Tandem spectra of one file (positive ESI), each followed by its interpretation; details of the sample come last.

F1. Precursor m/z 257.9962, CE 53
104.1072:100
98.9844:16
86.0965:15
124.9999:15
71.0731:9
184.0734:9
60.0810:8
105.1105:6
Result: Unknown. The spectrum may be mixed. Retention 831 s.

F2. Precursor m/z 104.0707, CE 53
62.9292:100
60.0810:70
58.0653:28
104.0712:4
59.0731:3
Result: Ion C4H10NO2+, likely [M+H]+ of C4H9NO2; structure open. The spectrum may be mixed. Retention 830 s.

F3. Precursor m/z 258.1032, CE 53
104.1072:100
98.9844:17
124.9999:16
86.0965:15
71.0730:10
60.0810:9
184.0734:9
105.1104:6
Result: Unassigned. The spectrum may be mixed. Retention 831 s.

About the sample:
Instrument: Thermo Q Exactive Orbitrap
Run details: method: MS/MS positive mode; run type: pooled QC; material: Cultured cells; chromatography: HILIC; SeQuant ZIC-pHILIC (150 x 4.2 mm, 5 um)
Title: Chemoresistant Cancer Cell Lines are Characterized by Migratory, Amino Acid Metabolism, Protein Catabolism and IFN1 Signalling Perturbations
Repository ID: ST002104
